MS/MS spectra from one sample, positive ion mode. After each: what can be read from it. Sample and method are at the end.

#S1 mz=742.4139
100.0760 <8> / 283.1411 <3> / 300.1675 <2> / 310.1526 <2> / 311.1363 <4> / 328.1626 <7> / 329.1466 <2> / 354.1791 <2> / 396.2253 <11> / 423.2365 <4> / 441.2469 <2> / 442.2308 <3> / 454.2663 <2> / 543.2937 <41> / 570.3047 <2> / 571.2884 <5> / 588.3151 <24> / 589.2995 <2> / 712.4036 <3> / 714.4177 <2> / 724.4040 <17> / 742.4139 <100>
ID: Likely Carfilzomib, CC(C)CC(NC(=O)C(CCc1ccccc1)NC(=O)CN1CCOCC1)C(=O)NC(Cc1ccccc1)C(=O)NC(CC(C)C)C(=O)C1(C)CO1 or a close isomer (C40H57N5O7, [M+Na]+). Likely class: Polypeptides. Elutes at 7.7 min.
Assigned peaks: 100.0760 C5H10NO+; 310.1526 C16H21N3NaO2+; 311.1363 C16H20N2NaO3+; 354.1791 C18H25N3NaO3+; 441.2469 C22H34N4NaO4+; 454.2663 C21H36N5O6+; 543.2937 C30H40N4NaO4+; 571.2884 C31H40N4NaO5+; 588.3151 C31H43N5NaO5+; 589.2995 C31H42N4NaO6+; 712.4036 C39H55N5NaO6+; 724.4040 C40H55N5NaO6+; 742.4139 C40H57N5NaO7+ precursor
Ranked candidates for C40H57N5O7 [M+Na]+: 0.75 Carfilzomib, CC(C)CC(NC(=O)C(CCc1ccccc1)NC(=O)CN1CCOCC1)C(=O)NC(Cc1ccccc1)C(=O)NC(CC(C)C)C(=O)C1(C)CO1; 0.25 not listed

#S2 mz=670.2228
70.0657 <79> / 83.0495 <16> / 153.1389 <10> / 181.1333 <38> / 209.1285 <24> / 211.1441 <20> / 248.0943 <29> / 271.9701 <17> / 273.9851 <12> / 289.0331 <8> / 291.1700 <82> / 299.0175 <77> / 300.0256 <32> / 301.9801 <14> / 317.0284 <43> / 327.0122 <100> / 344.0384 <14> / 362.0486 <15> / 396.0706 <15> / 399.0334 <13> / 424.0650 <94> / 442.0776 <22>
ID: Tentatively CC(C)CC1C(=O)N2CCCC2C2(O)OC(NC(=O)C3(O)C=C4c5cccc6[nH]c(Br)c(c56)CC4N(C)C3)(C(C)C)C(=O)N12 or a related isomer (C32H40BrN5O6, [M+H]+). Likely class: Ergoline and derivatives. Elutes at 7.7 min.
Assigned peaks: 70.0657 C4H8N+; 83.0495 C5H7O+; 153.1389 C9H17N2+; 181.1333 C10H17N2O+; 209.1285 C11H17N2O2+; 211.1441 C11H19N2O2+; 248.0943 C16H12N2O+•; 271.9701 C13H7BrNO+; 273.9851 C11H7BrN4+•; 291.1700 C16H23N2O3+; 301.9801 C12H7BrN4O+•; 317.0284 C15H14BrN2O+; 327.0122 C16H12BrN2O+; 396.0706 C20H19BrN3O+; 399.0334 C19H16BrN2O3+; 424.0650 C21H19BrN3O2+
Ranked candidates for C32H40BrN5O6 [M+H]+: 0.26 CC(C)CC1C(=O)N2CCCC2C2(O)OC(NC(=O)C3(O)C=C4c5cccc6[nH]c(Br)c(c56)CC4N(C)C3)(C(C)C)C(=O)N12; 0.06 CCC(C)C1C(=O)N2CCCC2C2(O)OC(NC(=O)C3(O)C=C4c5cccc6[nH]c(Br)c(c56)CC4N(C)C3)(C(C)C)C(=O)N12 (in silico); 0.68 not listed

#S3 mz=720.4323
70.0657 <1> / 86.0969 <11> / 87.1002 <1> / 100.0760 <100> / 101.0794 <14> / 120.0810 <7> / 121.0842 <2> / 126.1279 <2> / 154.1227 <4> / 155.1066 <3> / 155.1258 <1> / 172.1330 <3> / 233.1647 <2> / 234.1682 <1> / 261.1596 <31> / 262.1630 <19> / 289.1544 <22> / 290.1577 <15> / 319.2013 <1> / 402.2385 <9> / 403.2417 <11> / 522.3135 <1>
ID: Likely Carfilzomib, CC(C)CC(NC(=O)C(CCc1ccccc1)NC(=O)CN1CCOCC1)C(=O)NC(Cc1ccccc1)C(=O)NC(CC(C)C)C(=O)C1(C)CO1 or a close isomer (C40H57N5O7, [M+H]+). Likely class: Polypeptides. Elutes at 7.7 min.
Assigned peaks: 86.0969 C5H12N+; 100.0760 C5H10NO+; 120.0810 C8H10N+; 154.1227 C9H16NO+; 261.1596 C15H21N2O2+; 289.1544 C16H21N2O3+; 402.2385 C22H32N3O4+; 403.2417 C17H33N5O6+•
Ranked candidates for C40H57N5O7 [M+H]+: 0.73 Carfilzomib, CC(C)CC(NC(=O)C(CCc1ccccc1)NC(=O)CN1CCOCC1)C(=O)NC(Cc1ccccc1)C(=O)NC(CC(C)C)C(=O)C1(C)CO1; 0.03 CCCCC(NC(=O)C(Cc1ccccc1)NC(=O)C(CC(C)C)NC(=O)C(CCc1ccccc1)NC(=O)CN1CCOCC1)C(=O)C1(C)CO1; 0.24 not listed

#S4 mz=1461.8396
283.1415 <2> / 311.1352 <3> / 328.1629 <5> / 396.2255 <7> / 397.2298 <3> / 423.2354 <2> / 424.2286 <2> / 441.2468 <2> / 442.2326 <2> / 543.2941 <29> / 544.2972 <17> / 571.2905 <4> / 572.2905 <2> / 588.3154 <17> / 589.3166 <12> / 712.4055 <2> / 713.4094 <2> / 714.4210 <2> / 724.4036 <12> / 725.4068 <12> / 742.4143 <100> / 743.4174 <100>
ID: Tentative composition C80H114N10NaO14+. Some main peaks are unassigned, so the spectrum may be mixed. Elutes at 7.7 min.

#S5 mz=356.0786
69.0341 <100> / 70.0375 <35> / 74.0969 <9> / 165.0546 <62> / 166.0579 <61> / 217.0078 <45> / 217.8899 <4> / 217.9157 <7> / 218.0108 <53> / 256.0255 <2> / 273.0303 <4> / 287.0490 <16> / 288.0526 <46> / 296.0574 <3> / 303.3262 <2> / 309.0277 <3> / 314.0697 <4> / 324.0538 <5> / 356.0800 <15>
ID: Likely metal adduct ion. Elutes at 7.7 min.

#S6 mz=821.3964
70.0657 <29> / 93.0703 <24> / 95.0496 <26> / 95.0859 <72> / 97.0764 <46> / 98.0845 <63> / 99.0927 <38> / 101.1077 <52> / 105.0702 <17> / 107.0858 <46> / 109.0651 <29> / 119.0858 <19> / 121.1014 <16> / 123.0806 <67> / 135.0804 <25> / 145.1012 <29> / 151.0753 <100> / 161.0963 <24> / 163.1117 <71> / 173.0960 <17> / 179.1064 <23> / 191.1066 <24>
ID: Tentative composition C43H57N4O12+. Likely class: Naphthofurans. Elutes at 7.7 min.
Assigned peaks: 70.0657 C4H8N+; 93.0703 C7H9+; 95.0496 C6H7O+; 95.0859 C7H11+; 97.0764 C5H9N2+; 99.0927 C5H11N2+; 101.1077 C5H13N2+; 105.0702 C8H9+; 107.0858 C8H11+; 109.0651 C7H9O+; 119.0858 C9H11+; 121.1014 C9H13+; 123.0806 C8H11O+; 135.0804 C9H11O+; 145.1012 C11H13+; 151.0753 C9H11O2+; 161.0963 C11H13O+; 163.1117 C11H15O+; 173.0960 C12H13O+; 179.1064 C11H15O2+; 191.1066 C12H15O2+

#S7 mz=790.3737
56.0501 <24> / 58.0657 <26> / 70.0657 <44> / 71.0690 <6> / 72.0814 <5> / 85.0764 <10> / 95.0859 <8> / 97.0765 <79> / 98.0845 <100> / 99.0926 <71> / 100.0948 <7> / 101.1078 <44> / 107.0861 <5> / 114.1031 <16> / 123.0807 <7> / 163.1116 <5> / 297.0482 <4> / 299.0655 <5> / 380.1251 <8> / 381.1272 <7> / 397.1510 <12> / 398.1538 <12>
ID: Tentative composition C42H53N4O11+. What was isolated is the M+1 isotope of that ion. Elutes at 7.8 min.

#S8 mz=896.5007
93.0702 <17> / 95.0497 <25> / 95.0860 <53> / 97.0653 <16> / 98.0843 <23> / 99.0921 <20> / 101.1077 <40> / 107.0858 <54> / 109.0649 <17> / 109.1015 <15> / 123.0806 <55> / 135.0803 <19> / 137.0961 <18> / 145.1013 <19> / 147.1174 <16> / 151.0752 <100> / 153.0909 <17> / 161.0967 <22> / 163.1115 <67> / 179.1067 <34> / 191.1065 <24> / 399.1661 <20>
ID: By mass alone: 163.1115 C11H15O+, 147.1174 C11H15+, 145.1013 C11H13+, 137.0961 C9H13O+, 135.0803 C9H11O+, 123.0806 C8H11O+, 109.1015 C8H13+, 109.0649 C7H9O+, 107.0858 C8H11+, 101.1077 C5H13N2+, 99.0921 C5H11N2+, 97.0653 C6H9O+, 95.0860 C7H11+, 95.0497 C6H7O+, 93.0702 C7H9+. No confident formula. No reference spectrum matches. Elutes at 7.8 min.

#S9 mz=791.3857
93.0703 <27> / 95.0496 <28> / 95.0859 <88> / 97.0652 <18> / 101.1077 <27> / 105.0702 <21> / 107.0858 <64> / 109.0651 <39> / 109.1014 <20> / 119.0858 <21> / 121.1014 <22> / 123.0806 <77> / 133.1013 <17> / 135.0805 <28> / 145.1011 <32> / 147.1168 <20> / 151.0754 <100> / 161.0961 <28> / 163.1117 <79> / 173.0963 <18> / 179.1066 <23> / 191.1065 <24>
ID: Tentatively COC1C=COC2(C)Oc3c(C)c(O)c4c(O)c(c5c(c4c3C2=O)=NC2(CCNCC2)N=5)NC(=O)C(C)=CC=CC(C)C(O)C(C)C(O)C(C)C(OC(C)=O)C1C or a related isomer (C42H54N4O11, [M+H]+). Elutes at 7.8 min.
Assigned peaks: 93.0703 C7H9+; 95.0496 C6H7O+; 95.0859 C7H11+; 97.0652 C6H9O+; 101.1077 C5H13N2+; 105.0702 C8H9+; 107.0858 C8H11+; 109.0651 C7H9O+; 109.1014 C8H13+; 119.0858 C9H11+; 121.1014 C9H13+; 123.0806 C8H11O+; 133.1013 C10H13+; 135.0805 C9H11O+; 145.1011 C11H13+; 147.1168 C11H15+; 151.0754 C9H11O2+; 161.0961 C11H13O+; 163.1117 C11H15O+; 173.0963 C12H13O+; 179.1066 C11H15O2+; 191.1065 C12H15O2+

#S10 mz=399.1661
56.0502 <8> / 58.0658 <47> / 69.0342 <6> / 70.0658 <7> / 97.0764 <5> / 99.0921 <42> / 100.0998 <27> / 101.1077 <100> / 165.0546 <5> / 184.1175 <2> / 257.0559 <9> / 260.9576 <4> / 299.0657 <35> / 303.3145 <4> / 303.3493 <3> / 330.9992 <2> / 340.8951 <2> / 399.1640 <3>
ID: By mass alone: 101.1077 C5H13N2+, 99.0921 C5H11N2+, 97.0764 C5H9N2+. No confident formula. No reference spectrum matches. Elutes at 7.8 min.

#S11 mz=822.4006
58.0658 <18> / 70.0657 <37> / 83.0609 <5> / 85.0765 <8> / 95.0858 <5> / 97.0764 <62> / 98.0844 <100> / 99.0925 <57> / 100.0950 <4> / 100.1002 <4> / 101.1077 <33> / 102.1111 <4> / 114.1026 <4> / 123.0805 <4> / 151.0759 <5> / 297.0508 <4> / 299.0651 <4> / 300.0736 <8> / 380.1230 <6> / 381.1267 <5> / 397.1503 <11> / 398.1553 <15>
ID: Tentative composition C43H57N4O12+. What was isolated is the M+1 isotope of that ion. Elutes at 7.8 min.

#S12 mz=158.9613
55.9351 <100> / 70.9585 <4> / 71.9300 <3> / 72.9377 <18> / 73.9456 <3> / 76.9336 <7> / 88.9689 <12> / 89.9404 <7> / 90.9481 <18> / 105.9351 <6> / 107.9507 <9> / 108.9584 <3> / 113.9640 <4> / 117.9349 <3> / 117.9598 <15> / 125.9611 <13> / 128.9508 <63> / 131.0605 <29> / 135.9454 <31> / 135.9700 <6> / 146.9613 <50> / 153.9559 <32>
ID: Likely inorganic or metal-containing ion. Elutes at 7.8 min.

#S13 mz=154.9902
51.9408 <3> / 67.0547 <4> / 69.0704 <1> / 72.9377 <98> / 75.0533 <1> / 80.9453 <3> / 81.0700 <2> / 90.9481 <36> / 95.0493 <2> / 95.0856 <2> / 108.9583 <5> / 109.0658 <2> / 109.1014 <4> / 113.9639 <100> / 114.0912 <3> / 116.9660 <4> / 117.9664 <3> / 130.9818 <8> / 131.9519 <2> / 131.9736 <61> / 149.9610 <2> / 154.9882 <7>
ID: Likely inorganic or metal-containing ion. Elutes at 7.8 min.

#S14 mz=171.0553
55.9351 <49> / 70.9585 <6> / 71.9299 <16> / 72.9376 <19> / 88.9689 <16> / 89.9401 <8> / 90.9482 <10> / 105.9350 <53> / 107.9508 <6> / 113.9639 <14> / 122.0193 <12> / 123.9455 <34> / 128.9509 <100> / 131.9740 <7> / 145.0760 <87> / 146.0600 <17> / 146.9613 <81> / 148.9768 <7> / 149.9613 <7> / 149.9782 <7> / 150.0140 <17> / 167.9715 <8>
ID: Tentative composition C10H7N2O+. May be an in-source fragment. Some main peaks are unassigned, so the spectrum may be mixed. Elutes at 7.8 min.

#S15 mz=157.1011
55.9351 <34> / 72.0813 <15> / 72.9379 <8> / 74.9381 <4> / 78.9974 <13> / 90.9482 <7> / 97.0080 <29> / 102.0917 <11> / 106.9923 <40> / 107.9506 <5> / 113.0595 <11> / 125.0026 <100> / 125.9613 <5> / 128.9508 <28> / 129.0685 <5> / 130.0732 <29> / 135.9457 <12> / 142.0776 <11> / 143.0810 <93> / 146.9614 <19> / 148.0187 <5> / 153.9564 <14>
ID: The ion is C12H13+. This scan alone may not settle the call. Some main peaks are unassigned, so the spectrum may be mixed. Elutes at 7.9 min.

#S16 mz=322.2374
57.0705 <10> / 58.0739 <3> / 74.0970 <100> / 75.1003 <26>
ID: Tentative composition C19H32NO3+. Elutes at 7.9 min.
Assigned peaks: 57.0705 C4H9+; 74.0970 C4H12N+

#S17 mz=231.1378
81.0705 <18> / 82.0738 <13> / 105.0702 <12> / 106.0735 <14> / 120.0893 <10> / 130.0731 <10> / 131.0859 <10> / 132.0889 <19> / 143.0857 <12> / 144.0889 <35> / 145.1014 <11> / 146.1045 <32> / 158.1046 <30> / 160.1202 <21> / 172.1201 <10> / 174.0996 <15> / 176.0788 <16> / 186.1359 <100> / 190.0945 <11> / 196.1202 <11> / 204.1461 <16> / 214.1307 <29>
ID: Ion C15H19O2+, likely [M+H]+ of C15H18O2; structure open. Some main peaks are unassigned, so the spectrum may be mixed. Elutes at 7.9 min.

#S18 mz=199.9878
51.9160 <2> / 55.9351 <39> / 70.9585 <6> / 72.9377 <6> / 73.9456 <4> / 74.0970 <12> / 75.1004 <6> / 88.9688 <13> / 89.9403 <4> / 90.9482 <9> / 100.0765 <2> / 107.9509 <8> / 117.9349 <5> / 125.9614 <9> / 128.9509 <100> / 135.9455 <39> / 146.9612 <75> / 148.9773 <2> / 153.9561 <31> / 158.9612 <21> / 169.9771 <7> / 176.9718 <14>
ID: Likely inorganic or metal-containing ion. Elutes at 8.0 min.

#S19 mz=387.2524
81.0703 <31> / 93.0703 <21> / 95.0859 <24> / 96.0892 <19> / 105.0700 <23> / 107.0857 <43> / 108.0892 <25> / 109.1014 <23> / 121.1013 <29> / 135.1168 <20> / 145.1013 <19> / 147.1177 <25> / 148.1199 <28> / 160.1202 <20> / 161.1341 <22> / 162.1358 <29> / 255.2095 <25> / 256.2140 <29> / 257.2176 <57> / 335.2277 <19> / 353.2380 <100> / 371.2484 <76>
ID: Tentative composition C24H35O4+. Some main peaks are unassigned, so the spectrum may be mixed. Elutes at 8.0 min.

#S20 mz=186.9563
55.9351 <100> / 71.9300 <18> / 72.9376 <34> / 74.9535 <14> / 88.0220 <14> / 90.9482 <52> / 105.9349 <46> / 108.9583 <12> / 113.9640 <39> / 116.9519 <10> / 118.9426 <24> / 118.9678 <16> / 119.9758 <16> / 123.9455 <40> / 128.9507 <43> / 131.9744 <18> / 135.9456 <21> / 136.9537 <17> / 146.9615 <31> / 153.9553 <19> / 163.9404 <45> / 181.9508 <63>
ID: Likely inorganic or metal-containing ion. Elutes at 8.0 min.

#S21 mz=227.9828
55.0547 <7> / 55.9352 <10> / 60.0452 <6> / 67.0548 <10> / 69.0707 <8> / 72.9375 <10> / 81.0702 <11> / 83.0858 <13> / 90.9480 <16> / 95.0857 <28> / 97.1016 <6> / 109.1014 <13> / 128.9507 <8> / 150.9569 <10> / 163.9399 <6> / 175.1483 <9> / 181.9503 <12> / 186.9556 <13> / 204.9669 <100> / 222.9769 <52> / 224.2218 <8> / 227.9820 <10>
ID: Probably not a sample metabolite as such: iron adduct ion, FeC6H8N2O4+. Elutes at 8.0 min.

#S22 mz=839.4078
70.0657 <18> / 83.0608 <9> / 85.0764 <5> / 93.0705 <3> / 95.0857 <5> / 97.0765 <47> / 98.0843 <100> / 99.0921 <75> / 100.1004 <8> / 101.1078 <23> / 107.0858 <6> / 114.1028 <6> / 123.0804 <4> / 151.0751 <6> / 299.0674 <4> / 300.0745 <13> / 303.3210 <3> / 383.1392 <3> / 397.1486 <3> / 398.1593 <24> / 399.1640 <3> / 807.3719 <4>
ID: Tentatively COC1C=COC2(C)Oc3c(C)c(O)c4c(O)c(c(C=NN5CCN(C)CC5)c(O)c4c3C2=O)NC(=O)C(CO)=CC=CC(C)C(O)C(C)C(O)C(C)C(OC(C)=O)C1C or a related isomer (C43H58N4O13, [M+H]+). Likely class: Naphthofurans. Elutes at 8.0 min.
Assigned peaks: 70.0657 C4H8N+; 83.0608 C4H7N2+; 85.0764 C4H9N2+; 95.0857 C7H11+; 97.0765 C5H9N2+; 99.0921 C5H11N2+; 101.1078 C5H13N2+; 107.0858 C8H11+; 114.1028 C5H12N3+; 123.0804 C8H11O+; 151.0751 C9H11O2+; 300.0745 C15H12N2O5+•; 398.1593 C22H24NO6+

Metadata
Acquired on: Q Exactive HF
Preparation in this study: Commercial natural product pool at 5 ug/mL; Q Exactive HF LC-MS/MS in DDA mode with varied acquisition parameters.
Material: commercial natural products pool
Method: DDA, isotope exclusion off
Dose: 5 ug/mL
Study: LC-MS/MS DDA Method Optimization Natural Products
